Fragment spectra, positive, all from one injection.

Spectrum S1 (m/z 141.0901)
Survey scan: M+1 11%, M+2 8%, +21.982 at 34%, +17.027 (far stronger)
1. 100.0736,2
2. 113.0946,8 C7H13O+ (loss of CO)
3. 123.0797,100 C8H11O+ (loss of H2O)
4. 124.0824,9
5. 126.0910,26
6. 141.0899,63 C8H13O2+ (precursor)
What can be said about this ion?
Likely formula C8H12O2 ([M+H]+, ion C8H13O2+). Eluted at 4.9 min. CE 9.

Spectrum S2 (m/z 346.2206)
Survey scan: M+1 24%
1. 101.0235,3
2. 102.0912,100 C5H12NO+
3. 123.0789,3
4. 123.1153,17 C9H15+
5. 124.1203,3
6. 138.0511,2
7. 139.1114,5 C9H15O+
8. 145.0488,39 C6H9O4+
9. 146.1166,10 C7H16NO2+
10. 158.1152,2
11. 168.0815,3
12. 168.1014,3
13. 174.0901,3
14. 184.1658,2
15. 228.0987,3
16. 231.1120,3
17. 241.1585,3
18. 346.2194,19 C17H32NO6+ (precursor)
Annotation?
Ion formula probably C17H32NO6+. Eluted at 4.8 min. CE 25.

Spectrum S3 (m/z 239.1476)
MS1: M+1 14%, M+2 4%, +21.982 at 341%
1. 105.0677,15
2. 109.1001,6 C8H13+ (loss of C2H10O6)
3. 113.9736,10
4. 117.0510,6
5. 121.0255,6
6. 133.0856,100 C6H13O3+ (loss of C4H10O3)
7. 134.0862,7
8. 135.1125,10
9. 137.1319,7
10. 139.0849,7
11. 143.0400,14
12. 145.0993,9
13. 151.1076,7
14. 181.0858,6
15. 194.0834,7
16. 198.1021,8
17. 201.0883,6
18. 222.0882,10
Annotation?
Ion formula probably C10H23O6+. Eluted at 4.4 min. CE 17.
Candidates for C10H22O6 [M+H]+, with the chance of each: pentaethylene glycol, OCCOCCOCCOCCOCCO (0.33); none of these (0.67)

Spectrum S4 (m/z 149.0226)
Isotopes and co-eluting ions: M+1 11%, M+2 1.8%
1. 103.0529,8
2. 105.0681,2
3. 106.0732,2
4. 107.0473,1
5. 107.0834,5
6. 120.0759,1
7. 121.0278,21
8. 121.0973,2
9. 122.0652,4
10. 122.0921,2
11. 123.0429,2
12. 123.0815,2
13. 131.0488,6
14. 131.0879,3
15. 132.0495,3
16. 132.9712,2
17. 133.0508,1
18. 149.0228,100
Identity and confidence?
Ion formula probably C8H5O3+. Eluted at 4.2 min. CE 9.

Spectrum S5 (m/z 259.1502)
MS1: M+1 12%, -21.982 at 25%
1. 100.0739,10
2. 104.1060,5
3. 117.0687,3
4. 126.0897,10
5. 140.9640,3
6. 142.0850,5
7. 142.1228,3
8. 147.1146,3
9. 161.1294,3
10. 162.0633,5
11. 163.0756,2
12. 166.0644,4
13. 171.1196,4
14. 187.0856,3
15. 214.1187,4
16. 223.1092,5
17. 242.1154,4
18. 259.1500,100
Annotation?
Small ions: 117.0687 C9H9+, 104.1060 C5H14NO+. Commonly read as 104.1060 (choline), though other structures fit. Eluted at 4.9 min. CE 18.

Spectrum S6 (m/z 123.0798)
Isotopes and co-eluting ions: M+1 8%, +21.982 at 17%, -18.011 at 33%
1. 105.0675,2
2. 107.0853,3
3. 108.0572,6 C7H8O+•
4. 123.0800,100 C8H11O+ (precursor)
What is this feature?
Likely formula C8H10O ([M+H]+, ion C8H11O+). A better scan would help confirm this. Eluted at 4.9 min. CE 7.
Candidates for C8H10O [M+H]+, with the chance of each: 4-Methylanisole, COc1ccc(C)cc1 (0.31); 2,5-dimethyloxepine, CC1=CC=C(C)OC=C1 (0.06); 4-methylcyclohepta-1,3,6-trien-1-ol, CC1=CC=C(O)C=CC1 (0.05); 2-ethenyl-3-methylcyclopent-2-en-1-one, C=CC1=C(C)CCC1=O (0.05); 6,6-dimethylcyclohexa-2,4-dien-1-one, CC1(C)C=CC=CC1=O (0.03); none of these (0.50)

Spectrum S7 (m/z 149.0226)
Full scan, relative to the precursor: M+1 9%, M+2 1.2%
1. 102.0446,1
2. 105.0327,3 C7H5O+ (loss of CO2)
3. 107.0865,1
4. 119.0477,1
5. 121.0278,16 C7H5O2+ (loss of CO)
6. 121.0970,1
7. 122.0300,1
8. 123.0323,1
9. 131.9328,1
10. 132.1015,2
11. 133.0636,1
12. 135.0764,1
13. 149.0226,100 C8H5O3+ (precursor)
What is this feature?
Ion formula C8H5O3+; adduct and structure open. A better scan would help confirm this. Eluted at 4.8 min. CE 9.

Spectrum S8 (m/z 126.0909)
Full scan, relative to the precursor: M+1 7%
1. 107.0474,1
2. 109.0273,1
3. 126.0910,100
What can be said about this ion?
Ion formula C7H12NO+; adduct and structure open. A better scan would help confirm this. Eluted at 4.9 min. CE 8.

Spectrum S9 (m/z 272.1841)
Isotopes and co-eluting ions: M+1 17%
1. 102.0905,11 C5H12NO+ (loss of C9H14O3)
2. 115.0385,41 C5H7O3+ (loss of C9H19NO)
3. 123.1159,100 C9H15+ (loss of C5H11NO4)
4. 124.1202,5
5. 129.0692,7 C10H9+ (loss of C4H17NO4)
6. 131.0862,7
7. 133.0476,7
8. 140.1415,23 C9H18N+ (loss of C5H8O4)
9. 154.0870,7
10. 159.0760,13
11. 169.0853,5 C9H13O3+ (loss of C5H13NO)
12. 169.0982,6
13. 185.1274,5
14. 197.0544,7
15. 215.0626,9
16. 227.1748,8
17. 255.1382,10
18. 272.1842,96 C14H26NO4+ (precursor)
Which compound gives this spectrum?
Ion formula probably C14H26NO4+. A better scan would help confirm this. Eluted at 4.6 min. CE 19.

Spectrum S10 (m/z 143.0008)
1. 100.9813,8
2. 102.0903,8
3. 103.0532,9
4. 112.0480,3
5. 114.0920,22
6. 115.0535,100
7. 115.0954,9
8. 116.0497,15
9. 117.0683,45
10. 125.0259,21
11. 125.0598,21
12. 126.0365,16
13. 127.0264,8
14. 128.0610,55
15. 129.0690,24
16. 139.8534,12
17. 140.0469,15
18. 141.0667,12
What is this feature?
Not annotated. Eluted at 4.6 min. CE 9.

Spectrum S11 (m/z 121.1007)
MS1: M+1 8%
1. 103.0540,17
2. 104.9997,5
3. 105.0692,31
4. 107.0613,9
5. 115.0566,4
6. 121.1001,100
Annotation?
Ion formula C9H13+; adduct and structure open. Eluted at 4.2 min. CE 7.

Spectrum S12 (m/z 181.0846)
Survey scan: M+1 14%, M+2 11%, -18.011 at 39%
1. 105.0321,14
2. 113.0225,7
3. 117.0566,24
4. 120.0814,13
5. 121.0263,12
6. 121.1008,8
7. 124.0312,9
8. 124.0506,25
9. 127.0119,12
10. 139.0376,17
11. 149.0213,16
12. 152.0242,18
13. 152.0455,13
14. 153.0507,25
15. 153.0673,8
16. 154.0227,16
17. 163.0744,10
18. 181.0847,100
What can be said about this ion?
Neutral losses: H2O to 163.0744, C3H6 to 139.0376, C5H8 to 113.0225. Small ions: 121.1008 C9H13+, 113.0225 C5H5O3+. Eluted at 4.8 min. CE 12.

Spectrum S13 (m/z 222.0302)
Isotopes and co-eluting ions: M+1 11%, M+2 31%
1. 105.0681,3
2. 117.0565,11 C8H7N+•
3. 119.0482,2
4. 128.0507,3
5. 141.0551,2
6. 143.0713,12 C10H9N+•
7. 149.0232,8
8. 152.0253,13 C8H7ClN+ (loss of C3H2O2)
9. 157.0744,2
10. 176.0257,13 C10H7ClN+ (loss of CH2O2)
11. 177.0330,5
12. 180.0201,100 C9H7ClNO+ (loss of C2H2O)
13. 181.0234,5
14. 181.0838,17
15. 182.0162,6
16. 204.0175,3
17. 206.0978,4
18. 222.0298,7 C11H9ClNO2+ (precursor)
What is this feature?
Likely formula C11H8ClNO2 ([M+H]+, ion C11H9ClNO2+). Eluted at 4.4 min. CE 15.3.

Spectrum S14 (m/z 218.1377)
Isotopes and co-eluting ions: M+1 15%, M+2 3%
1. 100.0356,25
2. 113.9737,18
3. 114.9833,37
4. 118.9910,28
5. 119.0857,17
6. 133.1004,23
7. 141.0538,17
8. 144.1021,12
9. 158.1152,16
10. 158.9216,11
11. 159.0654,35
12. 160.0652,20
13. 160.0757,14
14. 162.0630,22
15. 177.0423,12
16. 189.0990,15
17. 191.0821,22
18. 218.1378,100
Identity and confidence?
Ion formula probably C10H20NO4+. Eluted at 4.3 min. CE 15.

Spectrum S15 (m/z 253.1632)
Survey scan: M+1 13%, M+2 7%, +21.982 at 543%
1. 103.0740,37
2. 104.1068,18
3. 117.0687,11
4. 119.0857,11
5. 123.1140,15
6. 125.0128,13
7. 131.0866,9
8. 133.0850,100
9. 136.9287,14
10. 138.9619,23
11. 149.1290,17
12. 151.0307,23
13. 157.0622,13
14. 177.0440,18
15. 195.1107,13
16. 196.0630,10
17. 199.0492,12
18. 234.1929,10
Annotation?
Ion formula probably C11H25O6+. Much of the strong signal is not assigned to this ion. Eluted at 4.7 min. CE 18.

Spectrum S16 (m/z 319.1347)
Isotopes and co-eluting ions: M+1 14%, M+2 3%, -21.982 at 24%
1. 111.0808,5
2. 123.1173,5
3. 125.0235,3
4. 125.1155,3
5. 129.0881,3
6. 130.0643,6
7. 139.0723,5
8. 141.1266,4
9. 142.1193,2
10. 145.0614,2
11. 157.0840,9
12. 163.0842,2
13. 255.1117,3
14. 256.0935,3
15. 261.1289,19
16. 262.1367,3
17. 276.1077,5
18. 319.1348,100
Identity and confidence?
Neutral losses: C6H12O6 to 139.0723. Small ions: 141.1266 C9H17O+. Eluted at 4.2 min. CE 23.

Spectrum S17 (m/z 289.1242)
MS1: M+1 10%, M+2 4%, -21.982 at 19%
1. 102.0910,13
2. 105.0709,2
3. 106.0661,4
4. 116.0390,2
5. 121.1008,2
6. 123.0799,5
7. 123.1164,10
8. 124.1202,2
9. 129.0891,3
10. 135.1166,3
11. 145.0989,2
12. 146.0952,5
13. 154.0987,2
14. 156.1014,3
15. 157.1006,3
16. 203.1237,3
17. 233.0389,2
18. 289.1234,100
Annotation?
Neutral losses: C3H2O3 to 203.1237. Small ions: 157.1006 C12H13+, 135.1166 C10H15+, 123.1164 C9H15+, 123.0799 C8H11O+, 121.1008 C9H13+. Eluted at 4.9 min. CE 21.

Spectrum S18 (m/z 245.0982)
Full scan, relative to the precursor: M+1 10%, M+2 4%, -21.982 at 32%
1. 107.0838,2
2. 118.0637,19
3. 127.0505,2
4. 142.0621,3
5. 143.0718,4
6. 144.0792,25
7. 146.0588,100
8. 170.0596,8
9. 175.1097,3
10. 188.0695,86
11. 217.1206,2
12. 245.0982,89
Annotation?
Small ions: 118.0637 C8H8N+. Eluted at 4.3 min. CE 17.

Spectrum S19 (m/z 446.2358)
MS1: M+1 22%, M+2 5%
1. 100.0422,2
2. 102.0912,100 C5H12NO+
3. 103.0934,9
4. 123.1153,44 C9H15+
5. 124.1163,2
6. 128.1063,7 C7H14NO+
7. 135.0772,3
8. 145.0484,16 C6H9O4+
9. 184.1697,8
10. 189.0751,7 C8H13O5+
11. 190.0587,4
12. 201.1181,4
13. 202.1045,9
14. 207.0482,2
15. 213.1215,3
16. 246.1313,6 C11H20NO5+
17. 262.8948,3
18. 277.1954,3
What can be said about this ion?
Ion formula probably C21H36NO9+. Eluted at 4.9 min. CE 33.
Candidates for C21H35NO9 [M+H]+, with the chance of each: CC1(C)CC(OC(=O)CCC(=O)OCCOC(=O)CCC(=O)O)CC(C)(C)N1CCO (in silico) (0.21); none of these (0.79)

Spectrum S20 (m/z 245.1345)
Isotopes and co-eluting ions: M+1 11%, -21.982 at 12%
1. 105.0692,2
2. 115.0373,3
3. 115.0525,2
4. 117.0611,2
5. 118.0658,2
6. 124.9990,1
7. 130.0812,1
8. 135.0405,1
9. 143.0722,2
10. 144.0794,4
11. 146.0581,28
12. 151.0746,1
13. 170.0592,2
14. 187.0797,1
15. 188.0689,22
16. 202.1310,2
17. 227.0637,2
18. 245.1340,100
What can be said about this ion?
Small ions: 105.0692 C8H9+. Eluted at 4.5 min. CE 17.

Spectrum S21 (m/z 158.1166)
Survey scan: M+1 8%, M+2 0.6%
1. 112.1113,3 C7H14N+ (loss of CH2O2)
2. 140.0844,1
3. 158.1171,100 C8H16NO2+ (precursor)
What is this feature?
Likely formula C8H15NO2 ([M+H]+, ion C8H16NO2+). A better scan would help confirm this. Eluted at 4.8 min. CE 10.

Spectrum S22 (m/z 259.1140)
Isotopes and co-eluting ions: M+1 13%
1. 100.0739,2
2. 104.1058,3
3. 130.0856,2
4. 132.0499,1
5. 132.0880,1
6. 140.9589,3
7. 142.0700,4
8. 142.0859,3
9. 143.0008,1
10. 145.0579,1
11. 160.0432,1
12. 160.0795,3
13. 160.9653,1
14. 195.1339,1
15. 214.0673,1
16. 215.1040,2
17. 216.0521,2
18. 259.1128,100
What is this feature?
Small ions: 130.0856 C6H12NO2+, 104.1058 C5H14NO+. Commonly read as 104.1058 (choline), though other structures fit. Eluted at 4.6 min. CE 18.

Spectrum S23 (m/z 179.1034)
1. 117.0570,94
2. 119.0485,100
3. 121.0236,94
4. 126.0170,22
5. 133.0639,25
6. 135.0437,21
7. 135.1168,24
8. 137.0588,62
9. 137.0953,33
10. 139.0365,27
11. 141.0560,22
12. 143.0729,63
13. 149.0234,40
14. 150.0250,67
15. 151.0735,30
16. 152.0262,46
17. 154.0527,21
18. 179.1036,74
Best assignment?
Small ions: 137.0953 C9H13O+. Eluted at 4.8 min. CE 12.

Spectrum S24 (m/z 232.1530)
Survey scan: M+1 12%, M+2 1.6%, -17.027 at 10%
1. 103.0357,5
2. 107.0477,3
3. 113.9768,5
4. 115.0599,6
5. 123.0806,6 C8H11O+ (loss of C3H11NO3)
6. 125.0780,3
7. 126.0905,4 C7H12NO+ (loss of C4H10O3)
8. 129.0775,8
9. 132.9676,3
10. 137.0224,6
11. 144.1021,22
12. 169.0868,4
13. 173.0798,81 C8H13O4+ (loss of C3H9N)
14. 173.9908,5
15. 175.0687,3
16. 185.0843,7
17. 187.0786,5
18. 232.1526,100 C11H22NO4+ (precursor)
Which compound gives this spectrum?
Ion formula probably C11H22NO4+. Eluted at 4.5 min. CE 16.

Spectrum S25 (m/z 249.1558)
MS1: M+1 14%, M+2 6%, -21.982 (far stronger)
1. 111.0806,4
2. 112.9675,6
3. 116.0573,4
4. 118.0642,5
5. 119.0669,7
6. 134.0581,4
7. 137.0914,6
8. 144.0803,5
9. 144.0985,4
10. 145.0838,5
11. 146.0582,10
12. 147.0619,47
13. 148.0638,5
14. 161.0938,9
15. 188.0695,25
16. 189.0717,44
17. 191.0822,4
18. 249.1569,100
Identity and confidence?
Ion formula C12H22N2NaO2+; adduct and structure open. Another ion of the same compound would help confirm this. Much of the strong signal is not assigned to this ion. Eluted at 4.3 min. CE 17.

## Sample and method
Species: Homo sapiens
Instrument: Agilent 6550 QTOF
Sample metadata: method: RPLC positive mode; material: follicular fluid; sample source: Follicular fluid; fertility status: Control
Study: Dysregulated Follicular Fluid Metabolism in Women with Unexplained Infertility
